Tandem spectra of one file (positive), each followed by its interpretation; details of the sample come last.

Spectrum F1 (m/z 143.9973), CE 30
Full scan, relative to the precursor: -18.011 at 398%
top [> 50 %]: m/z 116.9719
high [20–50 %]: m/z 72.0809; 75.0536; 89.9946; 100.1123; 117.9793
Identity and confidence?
Likely inorganic or metal-containing ion. A better scan would help confirm this. It comes off at 675 s.

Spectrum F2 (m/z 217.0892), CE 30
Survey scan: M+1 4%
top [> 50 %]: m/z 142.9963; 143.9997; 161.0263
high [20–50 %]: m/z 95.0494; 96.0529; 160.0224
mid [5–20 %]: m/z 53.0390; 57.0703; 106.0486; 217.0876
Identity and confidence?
Likely magnesium adduct ion: MgC4H16N3O4Na+. It comes off at 674 s.

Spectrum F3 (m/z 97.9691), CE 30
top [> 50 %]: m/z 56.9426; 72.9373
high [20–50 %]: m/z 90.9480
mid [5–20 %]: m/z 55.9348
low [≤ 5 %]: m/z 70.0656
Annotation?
Likely inorganic or metal-containing ion. It comes off at 677 s.

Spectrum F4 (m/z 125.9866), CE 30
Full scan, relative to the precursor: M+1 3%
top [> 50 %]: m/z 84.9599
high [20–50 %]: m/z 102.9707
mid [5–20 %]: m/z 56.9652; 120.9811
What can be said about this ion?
Likely calcium adduct ion: CaC3H4NO2+. It comes off at 677 s.

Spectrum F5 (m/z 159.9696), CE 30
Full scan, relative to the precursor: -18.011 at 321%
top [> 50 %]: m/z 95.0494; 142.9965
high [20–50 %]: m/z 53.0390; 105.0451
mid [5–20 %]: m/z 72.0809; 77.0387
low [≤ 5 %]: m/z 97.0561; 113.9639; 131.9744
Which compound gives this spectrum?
No formula scored well. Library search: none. It comes off at 675 s.

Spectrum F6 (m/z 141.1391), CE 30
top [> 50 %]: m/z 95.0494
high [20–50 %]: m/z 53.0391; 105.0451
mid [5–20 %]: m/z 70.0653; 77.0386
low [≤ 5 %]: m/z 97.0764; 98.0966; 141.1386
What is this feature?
C8H17N2+; most likely C8H16N2 as [M+H]+. No structure assigned. Much of the strong signal is not assigned to this ion. The spectrum may be mixed. It comes off at 676 s.

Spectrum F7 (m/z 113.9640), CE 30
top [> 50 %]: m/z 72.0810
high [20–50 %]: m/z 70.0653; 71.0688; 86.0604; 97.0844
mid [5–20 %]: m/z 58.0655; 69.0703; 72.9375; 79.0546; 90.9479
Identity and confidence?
No formula scored well. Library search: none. The spectrum may be mixed. It comes off at 676 s.

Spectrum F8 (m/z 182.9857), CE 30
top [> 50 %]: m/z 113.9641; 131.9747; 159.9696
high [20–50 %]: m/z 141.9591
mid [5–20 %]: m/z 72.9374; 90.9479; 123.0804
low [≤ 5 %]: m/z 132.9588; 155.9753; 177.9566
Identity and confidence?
Likely inorganic or metal-containing ion. It comes off at 677 s.

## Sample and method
Organism or sample type: Homo sapiens
Mass spectrometer: Thermo Q Exactive Plus Orbitrap
Material: jejunum lumen supernatant
Time: time point 8
Method: HILIC, positive mode
Run details: factor: Time point 8
Project: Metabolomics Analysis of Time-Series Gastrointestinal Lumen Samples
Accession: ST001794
